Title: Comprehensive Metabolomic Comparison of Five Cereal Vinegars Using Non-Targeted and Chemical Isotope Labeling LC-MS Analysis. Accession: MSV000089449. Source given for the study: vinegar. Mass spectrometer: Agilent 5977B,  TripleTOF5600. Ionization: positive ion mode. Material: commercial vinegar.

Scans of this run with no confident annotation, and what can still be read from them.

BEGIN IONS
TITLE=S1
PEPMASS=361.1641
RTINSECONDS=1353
344.2596 999
147.0804 358 C10H11O+
273.1817 310
245.1884 239 C17H25O+
290.2108 232
72.0831 222
175.0750 220 C11H11O2+
67.0569 211
163.0744 207 C10H11O2+
81.0717 192
END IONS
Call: C20H25O6+; most likely C20H24O6 as [M+H]+. No structure assigned.

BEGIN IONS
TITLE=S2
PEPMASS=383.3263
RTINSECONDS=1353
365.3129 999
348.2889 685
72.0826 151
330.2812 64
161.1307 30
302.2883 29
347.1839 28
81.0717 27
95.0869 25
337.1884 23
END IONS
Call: Tentative composition C22H43N2O3+. This spectrum alone may not be enough to confirm it.

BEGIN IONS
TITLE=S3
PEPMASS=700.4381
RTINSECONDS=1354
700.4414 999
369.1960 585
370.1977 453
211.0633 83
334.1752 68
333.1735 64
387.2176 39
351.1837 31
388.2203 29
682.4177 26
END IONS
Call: No annotation.

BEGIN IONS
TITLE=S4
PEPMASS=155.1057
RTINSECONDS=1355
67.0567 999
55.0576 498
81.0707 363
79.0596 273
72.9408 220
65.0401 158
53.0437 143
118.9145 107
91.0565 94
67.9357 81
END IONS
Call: Tentative composition C9H15O2+. May be an in-source fragment. Some main peaks are unassigned, so the spectrum may be mixed.

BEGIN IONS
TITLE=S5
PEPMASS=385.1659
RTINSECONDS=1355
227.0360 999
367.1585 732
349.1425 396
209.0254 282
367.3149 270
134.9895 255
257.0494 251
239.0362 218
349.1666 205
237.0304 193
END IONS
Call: Candidate ion formulas, none certain: C20H22FN4O3+ (score 0.26, explains 79%).

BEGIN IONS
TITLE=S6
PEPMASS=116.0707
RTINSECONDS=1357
70.0657 999 C4H8N+
55.9360 223
57.0765 214
57.9399 132
56.9678 95
55.9393 94
74.9311 82
74.9384 41
57.9358 36
END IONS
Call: [M+H]+ of C5H9NO2; a weak lead is Proline, O=C(O)C1CCCN1 or something close to it.
Candidates for C5H9NO2 [M+H]+, with the chance of each: Proline, O=C(O)C1CCCN1 0.44; not listed 0.56

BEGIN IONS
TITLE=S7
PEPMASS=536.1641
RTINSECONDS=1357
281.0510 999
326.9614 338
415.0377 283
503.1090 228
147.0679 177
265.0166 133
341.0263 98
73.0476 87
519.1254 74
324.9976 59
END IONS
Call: Likely siloxane background ion.

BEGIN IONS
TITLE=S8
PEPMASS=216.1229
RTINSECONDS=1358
198.1120 999 C10H16NO3+
216.1238 669 precursor
126.0901 438 C7H12NO+
70.0680 243
71.0489 214 C4H7O+
110.0577 183
145.0777 140
180.1006 117 C10H14NO2+
81.0350 85
84.0796 67 C5H10N+
END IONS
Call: Tentative composition C10H18NO4+. This spectrum alone may not be enough to confirm it.

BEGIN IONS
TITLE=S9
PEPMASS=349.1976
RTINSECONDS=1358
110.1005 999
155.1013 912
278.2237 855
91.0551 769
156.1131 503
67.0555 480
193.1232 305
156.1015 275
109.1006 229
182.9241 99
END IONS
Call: Low-mass fragments fit 91.0551 C7H7+, 67.0555 C5H7+. Commonly read as 91.0551 (benzyl or tropylium), though other structures fit.

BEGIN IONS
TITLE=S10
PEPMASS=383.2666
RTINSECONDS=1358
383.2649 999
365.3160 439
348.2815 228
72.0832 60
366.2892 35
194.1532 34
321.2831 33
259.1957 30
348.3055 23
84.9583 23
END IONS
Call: Ion formula C22H36N2NaO2+; adduct and structure open. This ion alone may not settle the call.

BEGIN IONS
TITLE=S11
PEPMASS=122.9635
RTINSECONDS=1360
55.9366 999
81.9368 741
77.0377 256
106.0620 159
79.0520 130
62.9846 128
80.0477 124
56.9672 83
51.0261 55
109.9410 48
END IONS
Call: Likely inorganic or metal-containing ion.

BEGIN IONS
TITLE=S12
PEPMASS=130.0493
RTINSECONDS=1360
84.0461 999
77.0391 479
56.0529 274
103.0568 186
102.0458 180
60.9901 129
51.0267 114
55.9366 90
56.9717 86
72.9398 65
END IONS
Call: Ion formula C5H8NO3+; adduct and structure open.

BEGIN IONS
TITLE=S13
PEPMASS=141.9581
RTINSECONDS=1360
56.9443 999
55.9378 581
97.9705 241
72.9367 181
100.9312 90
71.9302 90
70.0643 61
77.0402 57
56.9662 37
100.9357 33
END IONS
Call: Likely inorganic or metal-containing ion.

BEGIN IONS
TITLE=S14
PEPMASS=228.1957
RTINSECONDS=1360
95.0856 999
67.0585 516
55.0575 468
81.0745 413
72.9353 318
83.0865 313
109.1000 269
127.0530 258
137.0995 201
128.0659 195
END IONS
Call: Tentative composition C13H26NO2+. This spectrum alone may not be enough to confirm it. Some main peaks are unassigned, so the spectrum may be mixed.

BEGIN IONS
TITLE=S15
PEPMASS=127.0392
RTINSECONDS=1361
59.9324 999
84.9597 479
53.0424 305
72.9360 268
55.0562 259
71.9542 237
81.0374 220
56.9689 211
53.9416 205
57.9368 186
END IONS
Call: Tentative composition C6H7O3+. This ion alone may not settle the call. Some main peaks are unassigned, so the spectrum may be mixed.
